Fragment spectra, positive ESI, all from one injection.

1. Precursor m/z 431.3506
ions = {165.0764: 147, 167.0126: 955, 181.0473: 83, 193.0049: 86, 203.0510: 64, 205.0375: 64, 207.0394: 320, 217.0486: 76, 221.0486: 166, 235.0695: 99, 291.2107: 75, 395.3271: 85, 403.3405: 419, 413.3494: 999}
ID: Ion formula C28H47O3+; adduct and structure open. A better scan would help confirm this. Some main peaks are unassigned, so the spectrum may be mixed. tR 16.3 min.

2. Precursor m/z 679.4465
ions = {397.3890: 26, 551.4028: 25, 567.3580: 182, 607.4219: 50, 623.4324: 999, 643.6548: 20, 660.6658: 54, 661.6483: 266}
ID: Ion formula probably C42H64O5P+. A better scan would help confirm this. Some main peaks are unassigned, so the spectrum may be mixed. tR 16.3 min.

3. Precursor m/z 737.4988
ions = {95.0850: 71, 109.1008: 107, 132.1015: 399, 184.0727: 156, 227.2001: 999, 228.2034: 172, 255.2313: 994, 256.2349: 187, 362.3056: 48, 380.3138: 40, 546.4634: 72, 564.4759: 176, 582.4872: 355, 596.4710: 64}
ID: Small ions: 132.1015 C6H14NO2+, 109.1008 C8H13+, 95.0850 C7H11+. tR 16.3 min.

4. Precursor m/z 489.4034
ions = {95.0850: (226, "C7H11+"), 97.1007: (127, "C7H13+"), 107.0858: (123, "C8H11+"), 109.1007: (263, "C8H13+"), 119.0846: (104, "C9H11+"), 121.1012: (131, "C9H13+"), 123.1165: (170, "C9H15+"), 167.0704: (581, "C9H11O3+"), 177.9019: 117, 179.0708: 124, 250.2522: (854, "C17H32N+"), 251.2570: 367, 431.3515: (999, "C28H47O3+"), 471.4131: 160}
ID: Ion formula probably C30H53N2O3+. A better scan would help confirm this. Estimated probability 0.78. tR 16.3 min.

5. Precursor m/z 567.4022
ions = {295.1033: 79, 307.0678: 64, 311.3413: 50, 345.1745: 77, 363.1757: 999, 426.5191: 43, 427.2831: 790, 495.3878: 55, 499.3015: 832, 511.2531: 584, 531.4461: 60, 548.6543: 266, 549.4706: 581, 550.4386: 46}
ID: Ion formula probably C36H55O5+. A better scan would help confirm this. Some main peaks are unassigned, so the spectrum may be mixed. tR 16.3 min.

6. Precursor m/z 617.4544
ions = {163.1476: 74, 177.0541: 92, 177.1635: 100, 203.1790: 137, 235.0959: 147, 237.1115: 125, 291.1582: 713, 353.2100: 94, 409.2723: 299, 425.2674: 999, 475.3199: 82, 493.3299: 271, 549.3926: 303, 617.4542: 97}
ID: Mass differences fit C5H8 to 549.3926. Tentative formulas, best first: C41H61O4+ 0.89. Top candidate: [M+H]+ of C41H60O4. Under C41H61O4+: fragments: 549.3926 C36H53O4+, 493.3299 C32H45O4+, 475.3199 C32H43O3+, 425.2674 C27H37O4+, 409.2723 C27H37O3+, 353.2100 C23H29O3+, 291.1582 C17H23O4+, 237.1115 C13H17O4+, 235.0959 C13H15O4+, 203.1790 C15H23+, 177.1635 C13H21+, 177.0541 C10H9O3+, 163.1476 C12H19+. tR 16.4 min.

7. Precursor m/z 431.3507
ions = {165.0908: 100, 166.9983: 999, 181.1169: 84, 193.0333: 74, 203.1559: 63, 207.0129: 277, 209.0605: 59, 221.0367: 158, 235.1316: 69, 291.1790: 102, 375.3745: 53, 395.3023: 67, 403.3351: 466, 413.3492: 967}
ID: Ion formula C28H47O3+; adduct and structure open. A better scan would help confirm this. Some main peaks are unassigned, so the spectrum may be mixed. tR 16.4 min.

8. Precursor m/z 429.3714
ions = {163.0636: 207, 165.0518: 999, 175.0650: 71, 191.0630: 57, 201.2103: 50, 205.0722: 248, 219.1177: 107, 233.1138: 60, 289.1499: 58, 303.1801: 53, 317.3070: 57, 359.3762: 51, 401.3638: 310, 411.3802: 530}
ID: Ion formula C29H49O2+; adduct and structure open. A better scan would help confirm this. Some main peaks are unassigned, so the spectrum may be mixed. tR 16.4 min.

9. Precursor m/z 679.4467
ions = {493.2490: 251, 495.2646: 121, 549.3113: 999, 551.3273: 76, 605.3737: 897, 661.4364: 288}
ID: Mass differences fit H2O to 661.4364. Tentative formulas, best first: C42H64O5P+ 0.45; C32H63N4O11+ 0.13. tR 16.4 min.

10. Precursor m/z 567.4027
ions = {149.1319: (51, "C11H17+"), 167.0331: (121, "C8H7O4+"), 223.0959: (550, "C12H15O4+"), 239.0908: (999, "C12H15O5+"), 279.1577: (91, "C16H23O4+"), 289.1424: (232, "C17H21O4+"), 295.1531: (809, "C16H23O5+"), 307.1529: (201, "C17H23O5+"), 345.2048: (310, "C21H29O4+"), 357.2035: (54, "C22H29O4+"), 363.2155: (321, "C21H31O5+"), 427.2827: (115, "C27H39O4+"), 499.3416: (235, "C31H47O5+"), 567.4031: (102, "C36H55O5+ (precursor)")}
ID: Tentatively Furoadhyperforin B, CCC(C)C(=O)C12C(=O)C3=C(OC(C(C)(C)O)C3)C(CC=C(C)C)(CC(CC=C(C)C)C1(C)CCC=C(C)C)C2=O or a related isomer (C36H54O5, [M+H]+). Class: Prenol lipids. Estimated probability 0.52. tR 16.4 min.

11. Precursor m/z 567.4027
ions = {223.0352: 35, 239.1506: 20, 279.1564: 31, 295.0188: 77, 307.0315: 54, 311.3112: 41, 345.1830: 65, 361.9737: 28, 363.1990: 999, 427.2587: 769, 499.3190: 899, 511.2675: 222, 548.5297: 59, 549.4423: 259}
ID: Ion formula C36H55O5+; adduct and structure open. A better scan would help confirm this. Some main peaks are unassigned, so the spectrum may be mixed. tR 16.4 min.

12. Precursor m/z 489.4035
ions = {95.0851: (617, "C7H11+"), 109.1006: (552, "C8H13+"), 121.1013: (243, "C9H13+"), 123.1162: (296, "C9H15+"), 132.1579: 206, 135.1158: (244, "C10H15+"), 149.1329: (462, "C11H17+"), 167.0698: (554, "C9H11O3+"), 206.0888: 201, 239.9760: 249, 247.2897: 197, 431.3505: (999, "C28H47O3+"), 471.4225: 359, 471.4562: 309}
ID: Ion formula probably C30H53N2O3+. Estimated probability 0.81. tR 16.4 min.

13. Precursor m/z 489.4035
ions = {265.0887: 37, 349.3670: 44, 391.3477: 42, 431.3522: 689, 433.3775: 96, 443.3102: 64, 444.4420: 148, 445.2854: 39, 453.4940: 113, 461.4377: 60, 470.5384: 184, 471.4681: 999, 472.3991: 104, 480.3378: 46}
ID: Ion formula probably C30H53N2O3+. A better scan would help confirm this. tR 16.4 min.

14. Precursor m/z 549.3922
ions = {95.0850: (149, "C7H11+"), 109.1008: (130, "C8H13+"), 191.0698: (444, "C11H11O3+"), 219.1011: (123, "C13H15O3+"), 221.0805: (107, "C12H13O4+"), 277.1428: (221, "C16H21O4+"), 289.1429: (175, "C17H21O4+"), 291.1581: (358, "C17H23O4+"), 341.2099: (140, "C22H29O3+"), 345.2051: (260, "C21H29O4+"), 357.2050: (569, "C22H29O4+"), 425.2676: (365, "C27H37O4+"), 437.1863: 241, 493.2489: 999}
ID: Ion formula probably C36H53O4+. Estimated probability 0.56. tR 16.5 min.

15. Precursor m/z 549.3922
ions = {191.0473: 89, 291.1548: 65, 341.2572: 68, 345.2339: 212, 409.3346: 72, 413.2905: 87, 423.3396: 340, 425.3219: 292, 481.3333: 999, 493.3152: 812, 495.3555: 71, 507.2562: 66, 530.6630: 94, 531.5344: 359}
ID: Ion formula probably C36H53O4+. A better scan would help confirm this. Some main peaks are unassigned, so the spectrum may be mixed. tR 16.5 min.

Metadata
Source given for the study: soil microbial community
Mass spectrometer: LTQ Orbitrap Velos Pro
Study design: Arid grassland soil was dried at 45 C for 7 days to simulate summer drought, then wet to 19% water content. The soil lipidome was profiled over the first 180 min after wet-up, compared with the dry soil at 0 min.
Preparation in this study: Soil extracted with MPLEx (chloroform/methanol/water); lipid layer analysed by reversed-phase LC-MS/MS (CSH C18, 34 min gradient) on an LTQ Orbitrap Velos Pro, positive mode, HCD and CID.
This injection: method: LC-MS/MS positive mode, reversed-phase lipidomics; material: arid grassland soil; time: 20 min after wet-up; treatment: rewetting with water to 19% gravimetric water
Dataset: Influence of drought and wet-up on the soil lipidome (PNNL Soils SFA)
Tags: soil lipidomics, drought, wet-up
